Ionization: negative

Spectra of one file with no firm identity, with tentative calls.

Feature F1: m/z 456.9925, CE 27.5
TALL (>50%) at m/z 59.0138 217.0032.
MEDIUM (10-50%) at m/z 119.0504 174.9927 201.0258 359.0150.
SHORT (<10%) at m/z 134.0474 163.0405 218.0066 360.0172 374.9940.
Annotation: Reads as metal adduct ion. (p = 0.57)

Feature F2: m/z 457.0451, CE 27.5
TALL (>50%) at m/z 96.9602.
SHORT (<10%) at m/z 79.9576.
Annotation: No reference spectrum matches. Tentative formulas, best first: C18H17O12S- (score 0.68, explains 100%). If right, neutral C18H18O12S, [M-H]-.

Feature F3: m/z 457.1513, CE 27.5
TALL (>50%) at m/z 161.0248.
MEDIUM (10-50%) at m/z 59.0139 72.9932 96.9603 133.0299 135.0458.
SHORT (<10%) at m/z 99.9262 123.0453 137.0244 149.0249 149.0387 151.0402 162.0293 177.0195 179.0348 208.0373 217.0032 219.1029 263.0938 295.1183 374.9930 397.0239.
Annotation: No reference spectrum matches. Formula: undetermined. Small ions: 72.9932 C2HO3-, 59.0139 C2H3O2-.

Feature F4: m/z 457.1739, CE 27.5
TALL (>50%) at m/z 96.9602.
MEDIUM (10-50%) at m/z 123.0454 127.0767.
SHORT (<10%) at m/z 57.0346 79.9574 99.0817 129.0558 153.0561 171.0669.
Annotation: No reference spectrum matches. Formula: undetermined. Small ions: 153.0561 C8H9O3-, 127.0767 C7H11O2-, 123.0454 C7H7O2-, 99.0817 C6H11O-.

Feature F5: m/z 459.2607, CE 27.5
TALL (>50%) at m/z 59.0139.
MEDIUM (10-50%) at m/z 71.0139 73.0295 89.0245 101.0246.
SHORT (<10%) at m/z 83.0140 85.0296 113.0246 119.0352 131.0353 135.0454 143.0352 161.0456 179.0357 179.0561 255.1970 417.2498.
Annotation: Likely formula C23H40O9 ([M-H]-, ion C23H39O9-). (p = 0.73).
Peak assignments: 417.2498 C21H37O8- (loss of C2H2O); 255.1970 C15H27O3-; 179.0561 C6H11O6-; 161.0456 C6H9O5-; 135.0454 C8H7O2-; 119.0352 C4H7O4-; 113.0246 C5H5O3-; 101.0246 C4H5O3-; 89.0245 C3H5O3-; 85.0296 C4H5O2-; 83.0140 C4H3O2-; 73.0295 C3H5O2-; 71.0139 C3H3O2-; 59.0139 C2H3O2-

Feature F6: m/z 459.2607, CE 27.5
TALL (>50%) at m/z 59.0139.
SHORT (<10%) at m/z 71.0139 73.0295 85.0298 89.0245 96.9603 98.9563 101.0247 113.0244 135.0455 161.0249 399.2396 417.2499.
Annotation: Likely formula C23H40O9 ([M-H]-, ion C23H39O9-). (p = 0.74).
Peak assignments: 101.0247 C4H5O3-; 71.0139 C3H3O2-; 59.0139 C2H3O2-

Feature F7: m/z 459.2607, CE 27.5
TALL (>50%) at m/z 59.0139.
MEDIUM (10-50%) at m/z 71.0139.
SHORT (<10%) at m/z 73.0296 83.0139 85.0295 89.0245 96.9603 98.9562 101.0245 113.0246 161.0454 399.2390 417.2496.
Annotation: Likely formula C23H40O9 ([M-H]-, ion C23H39O9-). (p = 0.74).
Peak assignments: 417.2496 C21H37O8- (loss of C2H2O); 399.2390 C21H35O7- (loss of C2H4O2); 113.0246 C5H5O3-; 101.0245 C4H5O3-; 89.0245 C3H5O3-; 85.0295 C4H5O2-; 73.0296 C3H5O2-; 71.0139 C3H3O2-; 59.0139 C2H3O2-

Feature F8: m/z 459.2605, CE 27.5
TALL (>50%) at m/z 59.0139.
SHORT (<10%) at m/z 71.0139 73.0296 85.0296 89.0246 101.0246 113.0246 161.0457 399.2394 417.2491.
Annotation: Likely formula C23H40O9 ([M-H]-, ion C23H39O9-). (p = 0.74).
Peak assignments: 417.2491 C21H37O8- (loss of C2H2O); 399.2394 C21H35O7- (loss of C2H4O2); 113.0246 C5H5O3-; 101.0246 C4H5O3-; 71.0139 C3H3O2-; 59.0139 C2H3O2-

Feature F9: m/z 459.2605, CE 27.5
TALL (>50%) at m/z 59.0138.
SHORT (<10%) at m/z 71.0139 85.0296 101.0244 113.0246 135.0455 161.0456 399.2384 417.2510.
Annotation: Likely formula C23H40O9 ([M-H]-, ion C23H39O9-). (p = 0.74).
Peak assignments: 399.2384 C21H35O7- (loss of C2H4O2); 113.0246 C5H5O3-; 71.0139 C3H3O2-; 59.0138 C2H3O2-

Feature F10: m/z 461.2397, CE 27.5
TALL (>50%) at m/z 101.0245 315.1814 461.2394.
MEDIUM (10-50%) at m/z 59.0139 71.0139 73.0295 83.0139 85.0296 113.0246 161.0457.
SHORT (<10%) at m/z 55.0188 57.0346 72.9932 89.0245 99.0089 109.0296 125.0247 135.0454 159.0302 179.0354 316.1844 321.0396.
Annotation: [M-H]- of C22H38O10; probably CC1OC(OCC2OC(OCC3CCC4CC3C4(C)C)C(O)C(O)C2O)C(O)C(O)C1O or a near isomer. Class: Prenol lipids. (p = 0.72).
Peak assignments: 461.2394 C22H37O10- (precursor); 315.1814 C16H27O6-; 161.0457 C6H9O5-; 159.0302 C6H7O5-; 135.0454 C8H7O2-; 113.0246 C5H5O3-; 101.0245 C4H5O3-; 99.0089 C4H3O3-; 89.0245 C3H5O3-; 85.0296 C4H5O2-; 83.0139 C4H3O2-; 73.0295 C3H5O2-; 72.9932 C2HO3-; 71.0139 C3H3O2-; 59.0139 C2H3O2-; 55.0188 C3H3O-

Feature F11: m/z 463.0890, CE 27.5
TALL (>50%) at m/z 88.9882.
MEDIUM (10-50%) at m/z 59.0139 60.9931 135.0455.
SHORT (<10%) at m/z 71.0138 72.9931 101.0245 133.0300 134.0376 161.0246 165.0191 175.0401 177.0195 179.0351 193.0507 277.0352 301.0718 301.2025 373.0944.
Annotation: Best ion formula, uncertain: C21H19O12-. (p = 0.58).
Peak assignments: 179.0351 C9H7O4-; 161.0246 C9H5O3-; 135.0455 C8H7O2-; 88.9882 C2HO4-; 60.9931 CHO3-; 59.0139 C2H3O2-

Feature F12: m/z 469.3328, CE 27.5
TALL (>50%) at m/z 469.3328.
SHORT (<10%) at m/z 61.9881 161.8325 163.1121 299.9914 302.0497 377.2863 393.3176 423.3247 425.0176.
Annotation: Best ion formula, uncertain: C30H45O4-.

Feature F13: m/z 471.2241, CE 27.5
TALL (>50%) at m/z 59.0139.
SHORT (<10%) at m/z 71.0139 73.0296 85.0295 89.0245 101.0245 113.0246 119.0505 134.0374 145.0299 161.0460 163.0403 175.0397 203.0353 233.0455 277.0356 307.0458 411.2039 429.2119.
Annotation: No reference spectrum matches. Tentative formulas, best first: C23H35O10- (score 0.83, explains 88%); C24H39O5S2- (score 0.08, explains 88%). If right, neutral C23H36O10, [M-H]-. Under C23H35O10-: assigned ions: 233.0455 C12H9O5-, 203.0353 C11H7O4-, 119.0505 C8H7O-, 113.0246 C5H5O3-, 71.0139 C3H3O2-, 59.0139 C2H3O2-.

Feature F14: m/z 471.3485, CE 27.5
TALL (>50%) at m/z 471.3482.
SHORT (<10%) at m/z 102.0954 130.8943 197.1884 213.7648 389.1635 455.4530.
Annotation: Best ion formula, uncertain: C30H47O4-.

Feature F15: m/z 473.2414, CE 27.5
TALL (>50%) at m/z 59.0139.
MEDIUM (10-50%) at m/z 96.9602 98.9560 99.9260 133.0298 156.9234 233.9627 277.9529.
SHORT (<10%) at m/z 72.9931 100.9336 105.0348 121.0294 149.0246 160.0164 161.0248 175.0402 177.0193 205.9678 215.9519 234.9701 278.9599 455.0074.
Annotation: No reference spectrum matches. Formula: undetermined. Small ions: 72.9931 C2HO3-, 59.0139 C2H3O2-.

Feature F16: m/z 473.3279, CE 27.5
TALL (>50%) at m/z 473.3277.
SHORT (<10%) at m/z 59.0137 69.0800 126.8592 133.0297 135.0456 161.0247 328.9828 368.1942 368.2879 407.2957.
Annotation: Best ion formula, uncertain: C29H45O5-. (p = 0.77).
Peak assignments: 473.3277 C29H45O5- (precursor); 407.2957 C28H39O2- (loss of CH6O3); 161.0247 C9H5O3-; 135.0456 C8H7O2-; 133.0297 C8H5O2-; 59.0137 C2H3O2-

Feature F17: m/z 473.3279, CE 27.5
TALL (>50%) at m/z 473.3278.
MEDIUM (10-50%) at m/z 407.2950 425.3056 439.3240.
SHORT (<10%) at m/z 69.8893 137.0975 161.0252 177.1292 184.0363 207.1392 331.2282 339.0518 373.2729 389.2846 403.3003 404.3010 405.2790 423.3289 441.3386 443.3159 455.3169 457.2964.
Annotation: Best ion formula, uncertain: C29H45O5-. (p = 0.89).
Peak assignments: 473.3278 C29H45O5- (precursor); 457.2964 C28H41O5- (loss of CH4); 455.3169 C29H43O4- (loss of H2O); 443.3159 C28H43O4- (loss of CH2O); 425.3056 C28H41O3- (loss of CH4O2); 407.2950 C28H39O2- (loss of CH6O3); 389.2846 C28H37O- (loss of CH8O4); 331.2282 C21H31O3-; 207.1392 C13H19O2-; 177.1292 C12H17O-; 161.0252 C9H5O3-; 137.0975 C9H13O-

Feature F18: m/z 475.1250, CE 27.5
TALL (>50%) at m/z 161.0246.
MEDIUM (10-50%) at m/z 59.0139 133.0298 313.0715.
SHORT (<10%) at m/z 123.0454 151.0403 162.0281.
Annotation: Likely formula C23H24O11 ([M-H]-, ion C23H23O11-). (p = 0.87).
Peak assignments: 313.0715 C17H13O6-; 161.0246 C9H5O3-; 151.0403 C8H7O3-; 133.0298 C8H5O2-; 59.0139 C2H3O2-

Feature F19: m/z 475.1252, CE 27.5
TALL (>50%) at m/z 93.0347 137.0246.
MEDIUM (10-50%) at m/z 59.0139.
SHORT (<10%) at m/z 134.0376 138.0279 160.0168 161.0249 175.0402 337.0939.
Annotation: [M-H]- of C23H24O11; a weak lead is COc1cc(C=CC(=O)OCC2OC(Oc3ccccc3C(=O)O)C(O)C(O)C2O)ccc1O or something close to it. Class: Cinnamic acids and derivatives. (p = 0.50).
Structure candidates for C23H24O11 [M-H]-, most likely first: COc1cc(C=CC(=O)OCC2OC(Oc3ccccc3C(=O)O)C(O)C(O)C2O)ccc1O: 0.27; something else: 0.73
Peak assignments: 175.0402 C10H7O3-; 137.0246 C7H5O3-; 93.0347 C6H5O-; 59.0139 C2H3O2-

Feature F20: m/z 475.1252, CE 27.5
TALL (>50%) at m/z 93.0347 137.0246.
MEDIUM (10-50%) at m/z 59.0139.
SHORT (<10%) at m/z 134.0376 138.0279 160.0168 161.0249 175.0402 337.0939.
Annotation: [M-H]- of C23H24O11; a weak lead is COc1cc(C=CC(=O)OCC2OC(Oc3ccccc3C(=O)O)C(O)C(O)C2O)ccc1O or something close to it. Class: Cinnamic acids and derivatives. (p = 0.50).
Structure candidates for C23H24O11 [M-H]-, most likely first: COc1cc(C=CC(=O)OCC2OC(Oc3ccccc3C(=O)O)C(O)C(O)C2O)ccc1O: 0.27; something else: 0.73
Peak assignments: 175.0402 C10H7O3-; 137.0246 C7H5O3-; 93.0347 C6H5O-; 59.0139 C2H3O2-

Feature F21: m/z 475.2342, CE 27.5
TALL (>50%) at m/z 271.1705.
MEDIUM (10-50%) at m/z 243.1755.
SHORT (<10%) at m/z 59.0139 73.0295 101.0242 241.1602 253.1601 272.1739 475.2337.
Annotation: Likely formula C26H36O8 ([M-H]-, ion C26H35O8-). (p = 0.82).
Peak assignments: 475.2337 C26H35O8- (precursor); 271.1705 C18H23O2-; 253.1601 C18H21O-; 243.1755 C17H23O-; 59.0139 C2H3O2-

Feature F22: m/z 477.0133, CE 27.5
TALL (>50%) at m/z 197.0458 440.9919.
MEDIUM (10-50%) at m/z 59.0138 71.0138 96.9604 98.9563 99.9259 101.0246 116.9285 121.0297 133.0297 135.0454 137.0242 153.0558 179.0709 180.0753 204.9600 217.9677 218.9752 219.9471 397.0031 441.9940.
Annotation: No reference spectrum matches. Formula: undetermined. Losses from the precursor: 2 H2O to 440.9919. Small ions: 153.0558 C8H9O3-, 137.0242 C7H5O3-, 101.0246 C4H5O3-, 71.0138 C3H3O2-, 59.0138 C2H3O2-.
